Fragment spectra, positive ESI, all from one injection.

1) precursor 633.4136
strong (>30%): 81.0699 [C6H9+] 241.1796 [C14H25O3+] 521.4232
medium (5-30%): 79.0546 [C6H7+] 83.0858 [C6H11+] 93.0699 [C7H9+] 95.0857 [C7H11+] 97.1015 [C7H13+] 107.0855 [C8H11+] 109.1010 [C8H13+] 113.0001 [CH6O4P+] 121.1006 125.0963 [C8H13O+] 149.1324 [C11H17+] 153.0909 [C9H13O2+] 167.1432 [C11H19O+] 169.0263 [C4H10O5P+] 244.1823 405.2418 [C20H38O6P+] 539.5247
Call: Ion formula probably C33H62O9P+. Elutes at 5.7 min.

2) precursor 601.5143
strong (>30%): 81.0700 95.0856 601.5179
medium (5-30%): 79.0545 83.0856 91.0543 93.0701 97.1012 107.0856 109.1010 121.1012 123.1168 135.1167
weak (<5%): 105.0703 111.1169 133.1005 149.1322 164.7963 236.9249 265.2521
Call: Small ions: 149.1322 C11H17+, 135.1167 C10H15+, 123.1168 C9H15+, 111.1169 C8H15+, 109.1010 C8H13+, 107.0856 C8H11+, 105.0703 C8H9+, 97.1012 C7H13+, 95.0856 C7H11+, 93.0701 C7H9+, 91.0543 C7H7+, 83.0856 C6H11+, 81.0700 C6H9+, 79.0545 C6H7+. Elutes at 5.2 min.

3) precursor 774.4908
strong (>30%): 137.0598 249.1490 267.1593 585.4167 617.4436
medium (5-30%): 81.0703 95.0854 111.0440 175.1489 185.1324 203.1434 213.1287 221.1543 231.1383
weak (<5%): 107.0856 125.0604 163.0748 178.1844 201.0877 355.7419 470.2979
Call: Small ions: 111.0440 C6H7O2+, 95.0854 C7H11+, 81.0703 C6H9+. Elutes at 6.0 min.

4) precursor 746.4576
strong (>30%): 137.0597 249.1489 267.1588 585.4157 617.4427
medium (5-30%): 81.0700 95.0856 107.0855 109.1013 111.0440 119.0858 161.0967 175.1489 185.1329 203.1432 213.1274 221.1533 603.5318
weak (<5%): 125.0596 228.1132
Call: Small ions: 119.0858 C9H11+, 111.0440 C6H7O2+, 109.1013 C8H13+, 107.0855 C8H11+, 95.0856 C7H11+, 81.0700 C6H9+. Elutes at 6.0 min.

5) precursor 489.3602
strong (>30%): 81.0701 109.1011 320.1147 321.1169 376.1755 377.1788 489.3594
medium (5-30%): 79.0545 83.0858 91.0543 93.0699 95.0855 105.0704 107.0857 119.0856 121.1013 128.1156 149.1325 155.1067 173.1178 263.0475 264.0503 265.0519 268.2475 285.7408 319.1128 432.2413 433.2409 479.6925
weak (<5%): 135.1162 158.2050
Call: Small ions: 173.1178 C9H17O3+, 155.1067 C9H15O2+, 149.1325 C11H17+, 119.0856 C9H11+, 109.1011 C8H13+, 107.0857 C8H11+, 105.0704 C8H9+, 95.0855 C7H11+, 93.0699 C7H9+, 91.0543 C7H7+, 83.0858 C6H11+, 81.0701 C6H9+, 79.0545 C6H7+. Elutes at 5.4 min.

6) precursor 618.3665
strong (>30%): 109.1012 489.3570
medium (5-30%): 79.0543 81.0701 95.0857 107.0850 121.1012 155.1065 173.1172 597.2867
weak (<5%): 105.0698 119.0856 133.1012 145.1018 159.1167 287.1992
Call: Tentative formulas, best first: C34H52NO9+, score 0.11. Small ions: 173.1172 C9H17O3+, 155.1065 C9H15O2+, 109.1012 C8H13+, 107.0850 C8H11+, 95.0857 C7H11+, 81.0701 C6H9+, 79.0543 C6H7+. Elutes at 5.4 min.

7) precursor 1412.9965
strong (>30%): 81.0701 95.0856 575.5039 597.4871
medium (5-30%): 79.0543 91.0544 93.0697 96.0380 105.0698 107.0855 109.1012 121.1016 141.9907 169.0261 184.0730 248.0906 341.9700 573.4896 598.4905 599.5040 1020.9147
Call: Small ions: 109.1012 C8H13+, 107.0855 C8H11+, 105.0698 C8H9+, 95.0856 C7H11+, 93.0697 C7H9+, 91.0544 C7H7+, 81.0701 C6H9+, 79.0543 C6H7+. Elutes at 5.6 min.

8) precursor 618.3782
strong (>30%): 109.1012 [C8H13+] 489.3576 [C30H49O5+]
medium (5-30%): 79.0546 [C6H7+] 81.0700 [C6H9+] 93.0700 [C7H9+] 95.0857 [C7H11+] 107.0855 [C8H11+] 119.0855 [C9H11+] 121.1013 135.1169 [C10H15+] 173.1173 [C9H17O3+] 177.1274 [C12H17O+] 179.1429 [C12H19O+] 287.2366 [C20H31O+] 421.3456
weak (<5%): 105.0701 [C8H9+] 133.1013 155.1073 [C9H15O2+] 161.1325 [C12H17+]
Call: Ion C31H57NO9P+, likely [M+NH4]+ of C31H53O9P; structure open. Elutes at 5.4 min.
Candidates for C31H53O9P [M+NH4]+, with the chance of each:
  CCC=CCC=CCC=CCCCCCCCC(=O)OC(COC(=O)CCCCCCCC=O)COP(=O)(O)OC (in silico) (6%)
  CCC=CCC=CCC=CCCCCCCCC(=O)OCC(COP(=O)(O)OC)OC(=O)CCCCCCCC=O (in silico) (6%)
  other (88%)

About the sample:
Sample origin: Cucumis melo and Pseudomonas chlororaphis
Mass spectrometer: Q Exactive
Study design: Melon (Cucumis melo) seeds were inoculated with Bacillus and Pseudomonas strains and the roots sampled after 5 days to study promotion of seed germination. Wild-type, biosynthetic and biofilm mutant strains and a triple mutant were compared with uninoculated controls along root positions.
Preparation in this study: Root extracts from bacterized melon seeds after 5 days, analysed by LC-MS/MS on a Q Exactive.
Strain: 3610
Material: seed root
Time: 5 days
Setting: root position: inicio
Study: Bacterized roots 3
